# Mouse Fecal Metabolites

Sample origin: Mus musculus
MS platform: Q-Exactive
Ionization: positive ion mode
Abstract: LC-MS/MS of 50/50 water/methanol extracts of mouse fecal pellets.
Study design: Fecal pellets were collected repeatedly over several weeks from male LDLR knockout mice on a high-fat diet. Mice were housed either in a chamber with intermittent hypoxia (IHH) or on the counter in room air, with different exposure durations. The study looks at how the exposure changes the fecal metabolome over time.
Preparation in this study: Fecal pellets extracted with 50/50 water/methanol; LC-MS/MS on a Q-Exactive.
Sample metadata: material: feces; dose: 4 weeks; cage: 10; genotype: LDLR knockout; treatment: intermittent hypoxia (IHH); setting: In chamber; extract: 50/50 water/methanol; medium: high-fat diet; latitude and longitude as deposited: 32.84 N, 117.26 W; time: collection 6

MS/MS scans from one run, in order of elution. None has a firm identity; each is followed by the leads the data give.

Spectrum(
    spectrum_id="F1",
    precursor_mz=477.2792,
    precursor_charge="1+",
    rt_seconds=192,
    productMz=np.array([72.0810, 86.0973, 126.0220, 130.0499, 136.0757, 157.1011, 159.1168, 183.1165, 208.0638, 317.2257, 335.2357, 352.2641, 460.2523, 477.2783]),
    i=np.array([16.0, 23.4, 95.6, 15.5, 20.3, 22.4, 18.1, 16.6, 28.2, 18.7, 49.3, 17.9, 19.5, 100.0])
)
Losses from the precursor: NH3 to 460.2523. Fragments with one fitting formula: 159.1168 C12H15+, 157.1011 C12H13+, 130.0499 C5H8NO3+, 86.0973 C5H12N+, 72.0810 C4H10N+. Formula candidates: C26H41N2O4S+ (score 0.29, explains 100%). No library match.

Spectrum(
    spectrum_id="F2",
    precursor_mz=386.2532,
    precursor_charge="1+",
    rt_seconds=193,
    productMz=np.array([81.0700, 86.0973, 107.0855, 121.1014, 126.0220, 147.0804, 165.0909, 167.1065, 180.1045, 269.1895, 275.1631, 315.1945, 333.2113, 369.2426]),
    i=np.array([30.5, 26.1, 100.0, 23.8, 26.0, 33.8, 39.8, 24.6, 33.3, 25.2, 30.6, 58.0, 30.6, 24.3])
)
The ion is C20H36NO6+. Class: Prenol lipids. This scan alone may not settle the call.
Peak formulas, by exact mass: 81.0700 = C6H9+; 107.0855 = C8H11+; 121.1014 = C9H13+; 147.0804 = C10H11O+; 165.0909 = C10H13O2+; 167.1065 = C10H15O2+; 269.1895 = C19H25O+ (CH11NO5 lost); 275.1631 = C17H23O3+ (C3H13NO3 lost); 315.1945 = C20H27O3+ (H9NO3 lost)

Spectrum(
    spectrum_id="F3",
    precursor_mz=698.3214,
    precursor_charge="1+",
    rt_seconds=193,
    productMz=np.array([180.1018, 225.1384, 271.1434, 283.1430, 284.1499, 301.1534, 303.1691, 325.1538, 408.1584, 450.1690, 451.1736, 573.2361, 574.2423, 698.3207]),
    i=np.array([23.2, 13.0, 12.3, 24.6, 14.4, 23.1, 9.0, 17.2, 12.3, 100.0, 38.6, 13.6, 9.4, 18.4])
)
Ion C35H48N5O8S+, likely [M+H]+ of C35H47N5O8S; structure open. Class: Tetrapyrroles and derivatives.
Peak formulas, by exact mass: 180.1018 = C10H14NO2+; 303.1691 = C17H23N2O3+; 573.2361 = C28H37N4O7S+ (C7H11NO lost); 574.2423 = C33H36NO8+ (C2H12N4S lost); 698.3207 = C35H48N5O8S+ (precursor)

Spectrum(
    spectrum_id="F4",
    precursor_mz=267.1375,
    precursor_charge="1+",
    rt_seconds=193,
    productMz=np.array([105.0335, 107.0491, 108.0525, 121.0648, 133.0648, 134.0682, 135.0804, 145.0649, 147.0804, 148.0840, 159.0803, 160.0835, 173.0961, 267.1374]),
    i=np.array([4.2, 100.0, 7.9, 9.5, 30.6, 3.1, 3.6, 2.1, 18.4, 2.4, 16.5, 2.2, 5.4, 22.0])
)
Ion C18H19O2+, likely [M+H]+ of C18H18O2; structure open.
Candidates for C18H18O2 [M+H]+, with the chance of each: 4b,5,6,10b,11,12-hexahydrochrysene-2,8-diol, Oc1ccc2c(c1)CCC1c3ccc(O)cc3CCC21: 0.08; Oc1ccc2c(c1)CCC1(C2)Cc2ccc(O)cc2C1: 0.05; Oc1ccc2c(c1)CC1(CC2)Cc2ccc(O)cc2C1: 0.04; none of these: 0.83
Peak formulas, by exact mass: 105.0335 = C7H5O+ (C11H14O lost); 107.0491 = C7H7O+ (C11H12O lost); 121.0648 = C8H9O+ (C10H10O lost); 133.0648 = C9H9O+ (C9H10O lost); 147.0804 = C10H11O+ (C8H8O lost); 159.0803 = C11H11O+ (C7H8O lost); 173.0961 = C12H13O+ (C6H6O lost); 267.1374 = C18H19O2+ (precursor)

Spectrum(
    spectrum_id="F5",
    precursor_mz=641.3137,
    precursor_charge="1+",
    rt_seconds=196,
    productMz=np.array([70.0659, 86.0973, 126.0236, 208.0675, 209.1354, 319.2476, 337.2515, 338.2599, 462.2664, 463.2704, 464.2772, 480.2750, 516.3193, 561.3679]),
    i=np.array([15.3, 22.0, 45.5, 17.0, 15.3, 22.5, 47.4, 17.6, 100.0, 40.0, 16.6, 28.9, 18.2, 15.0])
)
Fragments with one fitting formula: 86.0973 C5H12N+, 70.0659 C4H8N+. Formula: undetermined. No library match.

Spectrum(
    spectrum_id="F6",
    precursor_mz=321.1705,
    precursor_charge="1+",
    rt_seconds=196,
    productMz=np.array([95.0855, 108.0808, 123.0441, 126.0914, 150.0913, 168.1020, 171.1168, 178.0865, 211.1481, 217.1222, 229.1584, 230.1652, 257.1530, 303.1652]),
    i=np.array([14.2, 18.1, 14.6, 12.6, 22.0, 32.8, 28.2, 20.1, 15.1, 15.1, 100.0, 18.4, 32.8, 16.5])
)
Ion C18H25O5+, likely [M+H]+ of C18H24O5; structure open. This scan alone may not settle the call.
Peak formulas, by exact mass: 95.0855 = C7H11+; 123.0441 = C7H7O2+ (C11H18O3 lost); 171.1168 = C13H15+ (C5H10O5 lost); 211.1481 = C16H19+ (C2H6O5 lost); 217.1222 = C14H17O2+ (C4H8O3 lost); 229.1584 = C16H21O+ (C2H4O4 lost); 230.1652 = C16H22O+•; 257.1530 = C17H21O2+ (CH2O2 + H2O lost)

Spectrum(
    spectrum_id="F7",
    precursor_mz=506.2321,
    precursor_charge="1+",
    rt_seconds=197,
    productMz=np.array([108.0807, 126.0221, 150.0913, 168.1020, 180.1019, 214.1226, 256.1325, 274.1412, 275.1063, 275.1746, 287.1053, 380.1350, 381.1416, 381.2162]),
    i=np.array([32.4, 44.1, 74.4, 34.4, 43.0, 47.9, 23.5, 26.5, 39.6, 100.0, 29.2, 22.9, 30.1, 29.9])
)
Fragments with one fitting formula: 108.0807 C7H10N+. Formula: undetermined. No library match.

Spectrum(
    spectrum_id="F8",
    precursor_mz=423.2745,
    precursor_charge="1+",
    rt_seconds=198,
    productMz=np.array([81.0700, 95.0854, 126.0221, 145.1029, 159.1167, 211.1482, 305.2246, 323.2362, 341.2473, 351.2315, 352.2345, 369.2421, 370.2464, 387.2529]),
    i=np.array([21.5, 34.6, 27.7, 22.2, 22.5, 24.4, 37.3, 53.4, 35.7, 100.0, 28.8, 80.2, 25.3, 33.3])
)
Losses from the precursor: 2 H2O to 387.2529, 3 H2O to 369.2421. Fragments with one fitting formula: 159.1167 C12H15+, 95.0854 C7H11+, 81.0700 C6H9+. Formula candidates: C25H35N4O2+ (score 0.29, explains 91%). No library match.

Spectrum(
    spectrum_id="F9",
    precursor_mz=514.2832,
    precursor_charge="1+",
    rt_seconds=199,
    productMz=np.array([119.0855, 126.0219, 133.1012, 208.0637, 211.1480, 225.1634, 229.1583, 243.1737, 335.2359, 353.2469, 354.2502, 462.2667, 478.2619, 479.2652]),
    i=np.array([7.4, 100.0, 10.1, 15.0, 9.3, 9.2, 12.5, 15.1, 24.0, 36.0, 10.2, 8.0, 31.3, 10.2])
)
Ion C26H44NO7S+, likely [M+H]+ of C26H43NO7S; structure open.
Candidates for C26H43NO7S [M+H]+, with the chance of each: 7-oxo-taurodeoxycholate, CC(CCC(=O)NCCS(=O)(=O)O)C1CCC2C3C(=O)CC4CC(O)CCC4(C)C3CC(O)C12C: 0.07; CC(CCC(=O)NCCS(=O)(=O)O)C1CCC2C3C(=O)C(O)C4CC(O)CCC4(C)C3CCC12C (in silico): 0.06; none of these: 0.87
Peak formulas, by exact mass: 119.0855 = C9H11+; 126.0219 = C2H8NO3S+; 133.1012 = C10H13+; 208.0637 = C7H14NO4S+; 211.1480 = C16H19+; 225.1634 = C17H21+; 229.1583 = C16H21O+; 243.1737 = C17H23O+; 335.2359 = C24H31O+ (C2H13NO6S lost); 353.2469 = C24H33O2+ (C2H11NO5S lost); 478.2619 = C26H40NO5S+ (2 H2O lost)

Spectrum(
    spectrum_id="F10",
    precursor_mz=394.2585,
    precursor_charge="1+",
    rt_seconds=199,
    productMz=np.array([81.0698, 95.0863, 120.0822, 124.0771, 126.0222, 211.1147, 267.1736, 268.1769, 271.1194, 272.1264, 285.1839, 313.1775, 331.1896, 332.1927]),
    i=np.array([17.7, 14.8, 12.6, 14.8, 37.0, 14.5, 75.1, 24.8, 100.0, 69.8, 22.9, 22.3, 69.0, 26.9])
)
Ion C22H36NO5+, likely [M+NH4]+ of C22H32O5; structure open. Some main peaks are unassigned, so the spectrum may be mixed.

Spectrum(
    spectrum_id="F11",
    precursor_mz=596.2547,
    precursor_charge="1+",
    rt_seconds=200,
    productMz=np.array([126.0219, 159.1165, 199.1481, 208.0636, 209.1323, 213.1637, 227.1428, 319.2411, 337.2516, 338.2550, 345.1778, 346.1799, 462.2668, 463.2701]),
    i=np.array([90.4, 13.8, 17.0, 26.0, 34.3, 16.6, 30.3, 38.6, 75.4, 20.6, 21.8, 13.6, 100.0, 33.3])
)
Tentatively 3-Sulfocholyltaurine, CC(CCC(=O)NCCS(=O)(=O)O)C1CCC2C3C(O)CC4CC(OS(=O)(=O)O)CCC4(C)C3CC(O)C12C or a related isomer (C26H45NO10S2, [M+H]+). Class: Steroids and steroid derivatives.
Candidates for C26H45NO10S2 [M+H]+, with the chance of each: 3-Sulfocholyltaurine, CC(CCC(=O)NCCS(=O)(=O)O)C1CCC2C3C(O)CC4CC(OS(=O)(=O)O)CCC4(C)C3CC(O)C12C: 0.40; CC(CCC(=O)NCCS(=O)(=O)O)C1CCC2C3C(OS(=O)(=O)O)CC4CC(O)CCC4(C)C3CC(O)C12C: 0.13; CC(CCC(=O)NCCS(=O)(=O)O)C1CCC2C3C(OS(=O)(=O)O)C(O)C4CC(O)CCC4(C)C3CCC12C: 0.06; none of these: 0.41
Peak formulas, by exact mass: 126.0219 = C2H8NO3S+; 159.1165 = C12H15+; 199.1481 = C15H19+; 208.0636 = C7H14NO4S+; 209.1323 = C16H17+; 213.1637 = C16H21+; 227.1428 = C16H19O+; 319.2411 = C24H31+; 337.2516 = C24H33O+; 462.2668 = C22H40NO9+ (C4H6OS2 lost)

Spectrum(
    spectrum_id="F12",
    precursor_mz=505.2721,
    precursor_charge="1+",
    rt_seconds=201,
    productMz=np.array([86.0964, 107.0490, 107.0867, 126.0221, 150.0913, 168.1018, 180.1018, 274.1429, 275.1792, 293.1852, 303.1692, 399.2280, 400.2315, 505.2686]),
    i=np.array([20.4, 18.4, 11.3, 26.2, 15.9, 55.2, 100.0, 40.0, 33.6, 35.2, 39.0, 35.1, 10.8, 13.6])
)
Ion formula probably C30H37N2O5+. This scan alone may not settle the call.
Peak formulas, by exact mass: 86.0964 = C5H12N+; 107.0490 = C7H7O+; 107.0867 = C8H11+; 150.0913 = C9H12NO+; 168.1018 = C9H14NO2+; 180.1018 = C10H14NO2+; 274.1429 = C16H20NO3+; 275.1792 = C21H23+; 293.1852 = C16H25N2O3+; 303.1692 = C17H23N2O3+; 399.2280 = C23H31N2O4+ (C7H6O lost); 505.2686 = C30H37N2O5+ (precursor)

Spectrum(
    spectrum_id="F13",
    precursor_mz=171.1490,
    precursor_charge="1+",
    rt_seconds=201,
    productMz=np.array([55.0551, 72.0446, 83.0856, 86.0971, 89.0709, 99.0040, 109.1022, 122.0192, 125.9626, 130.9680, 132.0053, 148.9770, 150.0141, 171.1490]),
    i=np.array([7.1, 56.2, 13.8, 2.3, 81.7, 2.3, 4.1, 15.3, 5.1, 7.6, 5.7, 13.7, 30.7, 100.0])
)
[M+H]+ of C9H18N2O; best candidate, uncertain: 3-Cyclohexyl-1,1-dimethylurea, CN(C)C(=O)NC1CCCCC1.
Candidates for C9H18N2O [M+H]+, with the chance of each: 3-Cyclohexyl-1,1-dimethylurea, CN(C)C(=O)NC1CCCCC1: 0.62; none of these: 0.38
Peak formulas, by exact mass: 55.0551 = C4H7+ (C5H12N2O lost); 72.0446 = C3H6NO+ (C6H13N lost); 83.0856 = C6H11+ (C3H8N2O lost); 89.0709 = C3H9N2O+ (C6H10 lost); 109.1022 = C8H13+ (CH6N2O lost); 171.1490 = C9H19N2O+ (precursor)

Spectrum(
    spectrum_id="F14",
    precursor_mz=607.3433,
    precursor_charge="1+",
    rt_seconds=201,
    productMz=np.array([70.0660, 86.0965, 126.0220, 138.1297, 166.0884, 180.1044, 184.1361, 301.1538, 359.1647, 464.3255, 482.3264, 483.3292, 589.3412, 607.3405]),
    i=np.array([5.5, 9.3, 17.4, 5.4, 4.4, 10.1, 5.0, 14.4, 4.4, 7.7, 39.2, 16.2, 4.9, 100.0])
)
Fragments with one fitting formula: 86.0965 C5H12N+, 70.0660 C4H8N+. Formula: undetermined. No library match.

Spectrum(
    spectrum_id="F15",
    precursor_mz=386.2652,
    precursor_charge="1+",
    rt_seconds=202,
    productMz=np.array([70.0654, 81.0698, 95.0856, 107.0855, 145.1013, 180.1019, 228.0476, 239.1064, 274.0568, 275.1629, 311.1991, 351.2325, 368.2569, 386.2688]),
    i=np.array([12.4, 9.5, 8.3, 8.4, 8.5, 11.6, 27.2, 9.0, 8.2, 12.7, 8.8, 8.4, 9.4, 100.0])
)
Ion formula probably C24H36NO3+.

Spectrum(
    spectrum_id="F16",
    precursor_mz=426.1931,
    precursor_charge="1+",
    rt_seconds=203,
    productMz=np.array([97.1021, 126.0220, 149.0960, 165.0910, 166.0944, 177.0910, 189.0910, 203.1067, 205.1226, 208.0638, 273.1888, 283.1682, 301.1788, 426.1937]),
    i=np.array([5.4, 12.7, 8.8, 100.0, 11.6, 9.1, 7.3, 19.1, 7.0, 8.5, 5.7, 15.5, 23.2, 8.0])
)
Ion C21H32NO6S+, likely [M+H]+ of C21H31NO6S; structure open.
Peak formulas, by exact mass: 97.1021 = C7H13+; 126.0220 = C2H8NO3S+; 149.0960 = C10H13O+; 165.0910 = C10H13O2+; 177.0910 = C11H13O2+; 189.0910 = C12H13O2+; 203.1067 = C13H15O2+; 205.1226 = C13H17O2+; 208.0638 = C7H14NO4S+; 273.1888 = C15H29O2S+ (C6H3NO4 lost); 283.1682 = C19H23O2+ (C2H9NO4S lost); 301.1788 = C19H25O3+ (C2H7NO3S lost); 426.1937 = C21H32NO6S+ (precursor)

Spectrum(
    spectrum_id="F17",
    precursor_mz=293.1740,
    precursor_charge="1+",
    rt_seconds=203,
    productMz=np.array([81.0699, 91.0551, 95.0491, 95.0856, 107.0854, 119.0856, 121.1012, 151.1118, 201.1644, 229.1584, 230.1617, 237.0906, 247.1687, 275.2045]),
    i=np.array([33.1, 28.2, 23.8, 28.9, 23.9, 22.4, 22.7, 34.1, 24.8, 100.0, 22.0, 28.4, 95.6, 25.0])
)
Losses from the precursor: CH2O2 to 247.1687, CH2O2 + H2O to 229.1584. Formula candidates: C17H25O4+ (score 0.57, explains 74%). The first would be C17H24O4 as [M+H]+. Under C17H25O4+: fragments: 247.1687 C16H23O2+, 229.1584 C16H21O+, 201.1644 C15H21+, 151.1118 C10H15O+, 121.1012 C9H13+, 119.0856 C9H11+, 107.0854 C8H11+, 95.0856 C7H11+, 95.0491 C6H7O+, 91.0551 C7H7+, 81.0699 C6H9+. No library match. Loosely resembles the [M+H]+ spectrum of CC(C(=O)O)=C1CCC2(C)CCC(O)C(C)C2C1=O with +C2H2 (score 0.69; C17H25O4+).

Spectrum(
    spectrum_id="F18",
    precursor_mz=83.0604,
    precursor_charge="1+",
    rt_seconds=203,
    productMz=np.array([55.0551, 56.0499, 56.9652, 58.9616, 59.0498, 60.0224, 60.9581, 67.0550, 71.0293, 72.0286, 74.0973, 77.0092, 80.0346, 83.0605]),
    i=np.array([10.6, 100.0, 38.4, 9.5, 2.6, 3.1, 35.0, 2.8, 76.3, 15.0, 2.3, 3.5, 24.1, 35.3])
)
The ion is C4H7N2+. This scan alone may not settle the call. Some main peaks are unassigned, so the spectrum may be mixed.

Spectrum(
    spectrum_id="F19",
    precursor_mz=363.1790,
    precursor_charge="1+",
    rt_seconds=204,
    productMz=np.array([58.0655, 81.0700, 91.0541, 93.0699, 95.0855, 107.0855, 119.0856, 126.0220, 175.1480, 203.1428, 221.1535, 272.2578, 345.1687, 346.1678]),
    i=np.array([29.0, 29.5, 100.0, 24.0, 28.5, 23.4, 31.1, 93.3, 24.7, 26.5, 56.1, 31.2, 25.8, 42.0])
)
Ion C20H27O6+, likely [M+H]+ of C20H26O6; structure open.
Peak formulas, by exact mass: 81.0700 = C6H9+; 91.0541 = C7H7+; 93.0699 = C7H9+; 95.0855 = C7H11+; 107.0855 = C8H11+; 119.0856 = C9H11+; 175.1480 = C13H19+ (C7H8O6 lost); 203.1428 = C14H19O+ (C6H8O5 lost); 221.1535 = C14H21O2+ (C6H6O4 lost); 345.1687 = C20H25O5+ (H2O lost)

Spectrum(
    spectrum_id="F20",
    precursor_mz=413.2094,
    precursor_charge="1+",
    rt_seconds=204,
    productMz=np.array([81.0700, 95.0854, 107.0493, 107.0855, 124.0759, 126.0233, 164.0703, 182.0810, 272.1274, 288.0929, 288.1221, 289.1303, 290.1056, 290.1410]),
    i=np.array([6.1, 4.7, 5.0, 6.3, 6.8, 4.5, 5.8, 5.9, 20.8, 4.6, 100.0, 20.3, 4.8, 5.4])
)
Fragments with one fitting formula: 107.0855 C8H11+, 81.0700 C6H9+. Formula: undetermined. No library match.

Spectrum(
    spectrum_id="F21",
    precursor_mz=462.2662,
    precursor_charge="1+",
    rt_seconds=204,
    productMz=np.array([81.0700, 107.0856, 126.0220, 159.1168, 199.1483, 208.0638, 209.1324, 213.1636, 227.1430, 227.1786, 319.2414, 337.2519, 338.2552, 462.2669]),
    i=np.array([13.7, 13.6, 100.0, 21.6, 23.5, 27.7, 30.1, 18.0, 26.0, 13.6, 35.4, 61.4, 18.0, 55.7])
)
Ion formula probably C26H40NO4S+.
Peak formulas, by exact mass: 81.0700 = C6H9+; 107.0856 = C8H11+; 126.0220 = C2H8NO3S+; 159.1168 = C12H15+; 199.1483 = C15H19+; 208.0638 = C7H14NO4S+; 209.1324 = C16H17+; 213.1636 = C16H21+; 227.1430 = C16H19O+; 227.1786 = C17H23+; 319.2414 = C24H31+ (C2H9NO4S lost); 337.2519 = C24H33O+ (C2H7NO3S lost); 462.2669 = C26H40NO4S+ (precursor)

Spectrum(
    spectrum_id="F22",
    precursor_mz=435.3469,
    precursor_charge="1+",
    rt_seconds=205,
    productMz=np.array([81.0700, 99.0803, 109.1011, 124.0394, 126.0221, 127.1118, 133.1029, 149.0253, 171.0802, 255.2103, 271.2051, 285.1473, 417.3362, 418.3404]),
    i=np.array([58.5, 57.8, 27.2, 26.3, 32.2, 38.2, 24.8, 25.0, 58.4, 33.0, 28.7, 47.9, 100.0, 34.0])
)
Losses from the precursor: H2O to 417.3362. Fragments with one fitting formula: 109.1011 C8H13+, 81.0700 C6H9+. Formula: undetermined. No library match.

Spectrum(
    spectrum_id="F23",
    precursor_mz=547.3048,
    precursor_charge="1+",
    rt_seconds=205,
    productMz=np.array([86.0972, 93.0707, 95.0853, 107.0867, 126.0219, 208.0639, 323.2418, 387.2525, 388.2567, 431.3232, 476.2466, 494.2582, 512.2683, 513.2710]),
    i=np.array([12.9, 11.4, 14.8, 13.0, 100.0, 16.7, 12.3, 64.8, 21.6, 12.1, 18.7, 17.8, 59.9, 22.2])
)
Ion formula probably C26H47N2O8S+. This ion alone may not settle the call.
Peak formulas, by exact mass: 86.0972 = C5H12N+; 93.0707 = C7H9+; 95.0853 = C7H11+; 107.0867 = C8H11+; 126.0219 = C2H8NO3S+; 208.0639 = C7H14NO4S+; 387.2525 = C24H35O4+ (C2H12N2O4S lost); 476.2466 = C26H38NO5S+ (H9NO3 lost); 494.2582 = C26H40NO6S+ (2 H2O + NH3 lost); 512.2683 = C26H42NO7S+ (H2O + NH3 lost)

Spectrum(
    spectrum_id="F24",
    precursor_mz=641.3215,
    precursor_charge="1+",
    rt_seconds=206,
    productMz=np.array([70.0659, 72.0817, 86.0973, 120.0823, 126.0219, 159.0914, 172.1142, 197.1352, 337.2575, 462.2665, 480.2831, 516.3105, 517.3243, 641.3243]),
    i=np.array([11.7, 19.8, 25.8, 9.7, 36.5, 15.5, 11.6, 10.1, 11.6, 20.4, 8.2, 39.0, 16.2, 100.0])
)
Fragments with one fitting formula: 159.0914 C10H11N2+, 86.0973 C5H12N+, 72.0817 C4H10N+, 70.0659 C4H8N+. Formula: undetermined. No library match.

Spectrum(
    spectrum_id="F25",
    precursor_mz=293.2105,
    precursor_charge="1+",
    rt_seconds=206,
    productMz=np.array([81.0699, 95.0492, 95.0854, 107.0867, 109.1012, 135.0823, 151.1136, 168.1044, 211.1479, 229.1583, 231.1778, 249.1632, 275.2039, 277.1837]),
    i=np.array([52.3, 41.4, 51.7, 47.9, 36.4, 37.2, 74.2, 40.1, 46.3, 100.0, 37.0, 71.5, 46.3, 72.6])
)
Fragments with one fitting formula: 109.1012 C8H13+, 107.0867 C8H11+, 95.0854 C7H11+, 81.0699 C6H9+. Formula: undetermined. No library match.

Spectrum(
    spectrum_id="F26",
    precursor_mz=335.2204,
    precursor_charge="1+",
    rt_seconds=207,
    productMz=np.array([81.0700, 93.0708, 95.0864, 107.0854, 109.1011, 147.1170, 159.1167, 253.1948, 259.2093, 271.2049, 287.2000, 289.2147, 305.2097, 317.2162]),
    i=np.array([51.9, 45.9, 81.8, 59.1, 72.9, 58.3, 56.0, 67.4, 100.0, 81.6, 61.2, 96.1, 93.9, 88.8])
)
Ion C20H31O4+, likely [M+H]+ of C20H30O4; structure open.
Peak formulas, by exact mass: 81.0700 = C6H9+; 93.0708 = C7H9+; 95.0864 = C7H11+; 107.0854 = C8H11+; 109.1011 = C8H13+; 147.1170 = C11H15+ (C9H16O4 lost); 159.1167 = C12H15+ (C8H16O4 lost); 253.1948 = C19H25+ (CH6O4 lost); 271.2049 = C19H27O+ (CH2O2 + H2O lost); 287.2000 = C19H27O2+ (CH4O2 lost); 289.2147 = C19H29O2+ (CH2O2 lost); 305.2097 = C19H29O3+ (CH2O lost)

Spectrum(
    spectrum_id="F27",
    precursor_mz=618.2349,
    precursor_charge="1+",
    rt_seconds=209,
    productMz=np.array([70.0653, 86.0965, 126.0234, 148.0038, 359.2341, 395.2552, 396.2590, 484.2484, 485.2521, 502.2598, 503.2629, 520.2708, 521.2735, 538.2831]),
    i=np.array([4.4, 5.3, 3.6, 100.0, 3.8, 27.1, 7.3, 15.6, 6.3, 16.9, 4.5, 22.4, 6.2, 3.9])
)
Tentatively 3-Sulfocholyltaurine, CC(CCC(=O)NCCS(=O)(=O)O)C1CCC2C3C(O)CC4CC(OS(=O)(=O)O)CCC4(C)C3CC(O)C12C or a related isomer (C26H45NO10S2, [M+Na]+). Class: Steroids and steroid derivatives.
Candidates for C26H45NO10S2 [M+Na]+, with the chance of each: 3-Sulfocholyltaurine, CC(CCC(=O)NCCS(=O)(=O)O)C1CCC2C3C(O)CC4CC(OS(=O)(=O)O)CCC4(C)C3CC(O)C12C: 0.14; CC(CCC(=O)NCCS(=O)(=O)O)C1CCC2C3C(OS(=O)(=O)O)CC4CC(O)CCC4(C)C3CC(O)C12C: 0.09; CC(CCC(=O)NCCS(=O)(=O)O)C1CCC2C3C(OS(=O)(=O)O)C(O)C4CC(O)CCC4(C)C3CCC12C: 0.07; none of these: 0.70
Peak formulas, by exact mass: 70.0653 = C4H8N+; 86.0965 = C5H12N+; 520.2708 = C26H43NNaO6S+ (H2O4S lost)

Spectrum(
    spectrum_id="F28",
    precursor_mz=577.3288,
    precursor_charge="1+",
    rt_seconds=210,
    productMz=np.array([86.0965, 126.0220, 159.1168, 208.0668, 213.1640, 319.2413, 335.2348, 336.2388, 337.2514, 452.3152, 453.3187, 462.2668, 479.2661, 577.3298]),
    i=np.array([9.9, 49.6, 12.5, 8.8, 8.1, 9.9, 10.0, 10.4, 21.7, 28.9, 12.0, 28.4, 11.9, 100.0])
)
Ion formula probably C31H49N2O6S+. Class: Steroids and steroid derivatives.
Peak formulas, by exact mass: 86.0965 = C5H12N+; 126.0220 = C2H8NO3S+; 159.1168 = C12H15+; 208.0668 = C10H12N2OS+•; 213.1640 = C16H21+; 336.2388 = C16H34NO6+; 452.3152 = C29H42NO3+ (C2H7NO3S lost); 577.3298 = C31H49N2O6S+ (precursor)

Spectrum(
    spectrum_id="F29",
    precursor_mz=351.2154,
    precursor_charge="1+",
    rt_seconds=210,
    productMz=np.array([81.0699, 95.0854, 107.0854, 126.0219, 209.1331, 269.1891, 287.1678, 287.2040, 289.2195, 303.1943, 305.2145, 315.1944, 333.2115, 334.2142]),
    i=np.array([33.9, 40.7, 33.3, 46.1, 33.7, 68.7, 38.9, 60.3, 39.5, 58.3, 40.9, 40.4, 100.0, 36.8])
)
Losses from the precursor: 2 H2O to 315.1944. Fragments with one fitting formula: 107.0854 C8H11+, 95.0854 C7H11+, 81.0699 C6H9+. Formula: undetermined. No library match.
